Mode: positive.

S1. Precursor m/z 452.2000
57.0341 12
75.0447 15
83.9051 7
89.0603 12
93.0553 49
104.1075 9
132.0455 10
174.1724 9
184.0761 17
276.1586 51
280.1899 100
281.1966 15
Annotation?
Tentative composition C21H30N3O8+. This scan alone may not settle the call. Confidence 0.62. Observed at 173 s.
Peaks: 280.1899 C16H26NO3+ (loss of C5H4N2O5) | 276.1586 C16H22NO3+ (loss of C5H8N2O5) | 184.0761 C12H10NO+ | 104.1075 C5H14NO+ | 93.0553 C3H9O3+ | 89.0603 C4H9O2+ | 75.0447 C3H7O2+ | 57.0341 C3H5O+
Ranked candidates for C21H26N2O8 [M+NH4]+: O=C(Nc1ccc(Cc2ccc(NC(=O)OCC(O)CO)cc2)cc1)OCC(O)CO (in silico) (11%) | O=C(Nc1ccc(Cc2ccc(NC(=O)OC(CO)CO)cc2)cc1)OC(CO)CO (3%) | something else (86%)

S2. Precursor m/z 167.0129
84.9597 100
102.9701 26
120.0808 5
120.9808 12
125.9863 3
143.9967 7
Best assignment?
Likely inorganic or metal-containing ion. Confidence 0.80. Observed at 174 s.

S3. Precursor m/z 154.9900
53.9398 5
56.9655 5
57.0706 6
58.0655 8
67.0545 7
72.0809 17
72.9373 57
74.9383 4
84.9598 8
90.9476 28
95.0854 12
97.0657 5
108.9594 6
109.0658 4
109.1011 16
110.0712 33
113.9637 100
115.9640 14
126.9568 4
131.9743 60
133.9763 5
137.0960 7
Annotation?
Reads as iron adduct ion (FeC4H7N2O+). Confidence 0.95. Observed at 175 s.

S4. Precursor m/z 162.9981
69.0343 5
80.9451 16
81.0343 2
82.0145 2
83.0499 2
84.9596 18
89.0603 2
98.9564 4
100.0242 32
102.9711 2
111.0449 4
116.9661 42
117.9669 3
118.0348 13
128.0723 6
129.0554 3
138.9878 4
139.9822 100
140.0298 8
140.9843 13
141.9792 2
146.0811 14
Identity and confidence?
Likely inorganic or metal-containing ion. This scan alone may not settle the call. Confidence 0.78. Observed at 175 s.

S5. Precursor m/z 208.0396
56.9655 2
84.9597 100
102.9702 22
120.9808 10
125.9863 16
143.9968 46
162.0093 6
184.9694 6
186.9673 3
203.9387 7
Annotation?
Reads as calcium adduct ion (CaC7H10N3O2+). Confidence 0.80. Observed at 175 s.

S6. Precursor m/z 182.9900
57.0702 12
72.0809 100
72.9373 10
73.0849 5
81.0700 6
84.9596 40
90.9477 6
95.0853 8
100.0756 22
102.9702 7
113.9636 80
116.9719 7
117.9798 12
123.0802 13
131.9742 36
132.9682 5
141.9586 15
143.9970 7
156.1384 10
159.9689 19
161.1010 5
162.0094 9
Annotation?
Likely inorganic or metal-containing ion. Confidence 0.80. Observed at 176 s.

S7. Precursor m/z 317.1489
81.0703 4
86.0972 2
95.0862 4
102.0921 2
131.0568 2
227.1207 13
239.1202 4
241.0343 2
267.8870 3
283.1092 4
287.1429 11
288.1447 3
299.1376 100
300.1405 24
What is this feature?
Tentative composition C17H21N2O4+. Confidence 0.53. Observed at 176 s.
Peaks: 299.1376 C17H19N2O3+ (loss of H2O) | 81.0703 C6H9+

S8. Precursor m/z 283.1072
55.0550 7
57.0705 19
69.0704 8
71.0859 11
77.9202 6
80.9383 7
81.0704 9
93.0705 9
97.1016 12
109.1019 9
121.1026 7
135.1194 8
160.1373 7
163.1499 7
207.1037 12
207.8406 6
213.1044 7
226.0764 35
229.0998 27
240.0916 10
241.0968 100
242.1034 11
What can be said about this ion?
Tentative composition C16H15N2O3+. This ion alone may not settle the call. Confidence 0.80. Observed at 177 s.
Peaks: 241.0968 C14H13N2O2+ (loss of C2H2O) | 207.1037 C15H13N+• | 93.0705 C7H9+ (loss of C9H6N2O3) | 81.0704 C6H9+ | 69.0704 C5H9+ | 57.0705 C4H9+ | 55.0550 C4H7+

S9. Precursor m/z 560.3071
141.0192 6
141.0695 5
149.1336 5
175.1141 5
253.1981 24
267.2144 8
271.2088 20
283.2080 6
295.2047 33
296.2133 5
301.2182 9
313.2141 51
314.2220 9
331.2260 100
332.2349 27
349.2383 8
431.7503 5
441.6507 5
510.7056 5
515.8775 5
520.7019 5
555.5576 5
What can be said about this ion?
Ion C27H46NO11+, likely [M+NH4]+ of C27H42O11; structure open. Likely class: Steroids and steroid derivatives. This scan alone may not settle the call. Confidence 0.85. Observed at 177 s.
Peaks: 349.2383 C21H33O4+ | 332.2349 C21H32O3+• | 331.2260 C21H31O3+ | 295.2047 C21H27O+ | 141.0695 C11H9+ | 141.0192 C6H5O4+
Ranked candidates for C27H42O11 [M+NH4]+: CC12CCC(OC3OC(C(=O)O)C(O)C(O)C3O)CC1CCC1C2C(O)CC2(C)C1CCC2(O)C(=O)CO (10%) | Cortolone-3-glucuronide, CC12CC(OC3OC(C(=O)O)C(O)C(O)C3O)CCC1CCC1C2C(=O)CC2(C)C1CCC2(O)C(O)CO (7%) | something else (83%)

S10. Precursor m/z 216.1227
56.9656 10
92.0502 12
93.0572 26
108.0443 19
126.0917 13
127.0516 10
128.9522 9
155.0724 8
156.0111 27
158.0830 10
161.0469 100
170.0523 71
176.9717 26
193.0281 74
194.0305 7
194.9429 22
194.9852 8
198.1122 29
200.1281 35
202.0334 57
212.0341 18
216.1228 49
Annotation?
Ion C10H18NO4+, likely [M+H]+ of C10H17NO4; structure open. Much of the strong signal is not assigned to this ion. Observed at 177 s.

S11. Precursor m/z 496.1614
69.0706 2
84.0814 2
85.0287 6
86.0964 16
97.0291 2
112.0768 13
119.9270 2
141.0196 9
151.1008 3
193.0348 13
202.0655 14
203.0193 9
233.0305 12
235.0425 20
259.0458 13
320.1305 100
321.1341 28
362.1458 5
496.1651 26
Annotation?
Neutral losses: C6H8O6 to 320.1305. Small ions: 86.0964 C5H12N+, 85.0287 C4H5O2+. Observed at 178 s.

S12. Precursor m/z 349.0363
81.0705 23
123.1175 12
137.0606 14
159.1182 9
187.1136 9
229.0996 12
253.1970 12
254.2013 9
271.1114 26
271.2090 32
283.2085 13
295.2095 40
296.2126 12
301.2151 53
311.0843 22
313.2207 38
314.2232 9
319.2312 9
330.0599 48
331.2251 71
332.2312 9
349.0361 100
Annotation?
Tentative composition C12H14KN4O4S+. This scan alone may not settle the call. Much of the strong signal is not assigned to this ion. Observed at 178 s.

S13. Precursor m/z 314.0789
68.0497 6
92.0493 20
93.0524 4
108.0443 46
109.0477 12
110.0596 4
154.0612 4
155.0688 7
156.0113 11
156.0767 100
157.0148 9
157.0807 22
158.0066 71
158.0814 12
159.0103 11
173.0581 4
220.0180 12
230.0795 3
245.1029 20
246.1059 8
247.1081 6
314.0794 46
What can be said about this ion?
Small ions: 158.0814 C7H12NO3+, 92.0493 C6H6N+, 68.0497 C4H6N+. Observed at 179 s.

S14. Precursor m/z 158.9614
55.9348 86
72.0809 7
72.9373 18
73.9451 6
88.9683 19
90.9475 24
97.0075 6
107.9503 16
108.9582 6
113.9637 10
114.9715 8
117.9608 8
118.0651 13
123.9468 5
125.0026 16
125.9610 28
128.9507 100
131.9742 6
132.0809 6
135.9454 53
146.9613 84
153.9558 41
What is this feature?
Likely inorganic or metal-containing ion. Confidence 0.80. Observed at 181 s.

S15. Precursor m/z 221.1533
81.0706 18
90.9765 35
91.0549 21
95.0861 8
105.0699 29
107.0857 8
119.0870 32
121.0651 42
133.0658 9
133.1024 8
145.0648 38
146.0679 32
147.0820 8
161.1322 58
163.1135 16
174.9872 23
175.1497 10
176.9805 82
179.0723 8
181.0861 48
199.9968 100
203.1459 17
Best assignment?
Tentative composition C14H21O2+. Much of the strong signal is not assigned to this ion. Observed at 182 s.

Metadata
Organism: Homo sapiens
Acquired on: Q Exactive
Study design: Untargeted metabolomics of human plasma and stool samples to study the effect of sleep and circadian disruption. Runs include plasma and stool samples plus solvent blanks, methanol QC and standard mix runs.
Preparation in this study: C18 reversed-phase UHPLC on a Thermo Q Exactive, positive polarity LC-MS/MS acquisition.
Material: blood plasma
Method: C18 RP-UHPLC, positive mode, Q Exactive
Dataset: ONR HumanStudy
Repository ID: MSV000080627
